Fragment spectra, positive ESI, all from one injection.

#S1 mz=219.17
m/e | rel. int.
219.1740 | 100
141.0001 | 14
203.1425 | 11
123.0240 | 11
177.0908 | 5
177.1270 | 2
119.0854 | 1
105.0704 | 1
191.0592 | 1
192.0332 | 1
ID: No confident formula. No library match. Eluted at 7.4 min.

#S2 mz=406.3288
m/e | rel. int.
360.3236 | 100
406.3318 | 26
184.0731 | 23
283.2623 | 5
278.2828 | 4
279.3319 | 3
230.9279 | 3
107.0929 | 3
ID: No confident formula. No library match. Eluted at 7.1 min.

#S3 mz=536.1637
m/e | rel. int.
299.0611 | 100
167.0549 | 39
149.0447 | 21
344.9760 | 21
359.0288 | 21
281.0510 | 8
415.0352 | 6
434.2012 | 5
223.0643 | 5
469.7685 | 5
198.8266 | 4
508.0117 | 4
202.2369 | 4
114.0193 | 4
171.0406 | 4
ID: Likely siloxane background ion. Estimated probability 0.95. Eluted at 7.2 min.

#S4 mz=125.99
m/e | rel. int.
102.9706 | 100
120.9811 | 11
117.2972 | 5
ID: Likely inorganic or metal-containing ion. Estimated probability 0.80. Eluted at 7.0 min.

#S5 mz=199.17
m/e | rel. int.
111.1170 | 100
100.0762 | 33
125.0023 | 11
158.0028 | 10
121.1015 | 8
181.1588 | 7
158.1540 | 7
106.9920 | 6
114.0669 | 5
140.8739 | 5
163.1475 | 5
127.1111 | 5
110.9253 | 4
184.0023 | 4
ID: Low-mass fragments fit 111.1170 C8H15+. No confident formula. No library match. Eluted at 6.5 min.

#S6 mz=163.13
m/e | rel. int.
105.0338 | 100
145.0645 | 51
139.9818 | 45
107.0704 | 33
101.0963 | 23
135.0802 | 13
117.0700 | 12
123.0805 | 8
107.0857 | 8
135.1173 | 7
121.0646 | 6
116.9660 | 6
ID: No confident formula. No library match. Eluted at 7.5 min.

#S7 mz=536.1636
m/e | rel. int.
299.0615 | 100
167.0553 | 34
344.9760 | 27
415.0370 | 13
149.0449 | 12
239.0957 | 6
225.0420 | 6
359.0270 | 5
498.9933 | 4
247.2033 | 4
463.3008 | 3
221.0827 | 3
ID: Likely siloxane background ion. Estimated probability 0.95. Eluted at 7.7 min.

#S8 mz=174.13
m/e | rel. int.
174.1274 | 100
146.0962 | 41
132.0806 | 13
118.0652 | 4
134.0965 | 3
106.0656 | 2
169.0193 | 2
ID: No confident formula. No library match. Eluted at 7.0 min.

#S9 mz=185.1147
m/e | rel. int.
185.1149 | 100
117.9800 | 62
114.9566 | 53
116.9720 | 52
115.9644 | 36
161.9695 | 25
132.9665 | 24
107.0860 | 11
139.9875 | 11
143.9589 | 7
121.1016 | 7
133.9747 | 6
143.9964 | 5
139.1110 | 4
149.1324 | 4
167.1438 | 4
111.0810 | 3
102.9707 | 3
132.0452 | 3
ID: Likely inorganic or metal-containing ion. Estimated probability 0.80. Eluted at 6.8 min.

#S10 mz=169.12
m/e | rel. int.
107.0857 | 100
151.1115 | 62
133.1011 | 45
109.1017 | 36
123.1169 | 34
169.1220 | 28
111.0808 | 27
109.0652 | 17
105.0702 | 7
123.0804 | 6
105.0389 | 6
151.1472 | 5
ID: No confident formula. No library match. Eluted at 6.8 min.

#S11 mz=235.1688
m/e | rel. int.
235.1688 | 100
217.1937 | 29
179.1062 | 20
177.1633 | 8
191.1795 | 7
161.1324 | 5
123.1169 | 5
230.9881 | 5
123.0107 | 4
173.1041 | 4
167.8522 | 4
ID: Low-mass fragments fit 161.1324 C12H17+, 123.1169 C9H15+. No confident formula. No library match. Eluted at 7.1 min.

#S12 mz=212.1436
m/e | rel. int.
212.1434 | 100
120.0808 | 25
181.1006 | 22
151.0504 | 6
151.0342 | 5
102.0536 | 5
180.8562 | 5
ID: Low-mass fragments fit 120.0808 C8H10N+. No confident formula. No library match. Eluted at 7.3 min.

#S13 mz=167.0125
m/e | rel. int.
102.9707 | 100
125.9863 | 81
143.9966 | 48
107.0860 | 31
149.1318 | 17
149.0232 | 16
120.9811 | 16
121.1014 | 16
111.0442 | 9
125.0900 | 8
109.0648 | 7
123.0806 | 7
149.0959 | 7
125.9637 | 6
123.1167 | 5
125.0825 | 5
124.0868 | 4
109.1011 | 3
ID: Likely metal adduct ion. Estimated probability 0.58. Eluted at 6.9 min.

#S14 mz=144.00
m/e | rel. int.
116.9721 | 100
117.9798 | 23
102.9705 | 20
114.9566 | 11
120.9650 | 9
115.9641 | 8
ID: Likely inorganic or metal-containing ion. Estimated probability 0.80. Eluted at 6.9 min.

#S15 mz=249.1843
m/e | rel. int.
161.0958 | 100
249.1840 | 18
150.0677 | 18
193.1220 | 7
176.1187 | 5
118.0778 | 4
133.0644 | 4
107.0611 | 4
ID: No confident formula. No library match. Eluted at 6.7 min.

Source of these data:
MS platform: qExactive
Run type: blank
Method: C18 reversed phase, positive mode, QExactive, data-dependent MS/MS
Study: Fermentation Festival Samples GNPS
Tags: Fermentation
Accession: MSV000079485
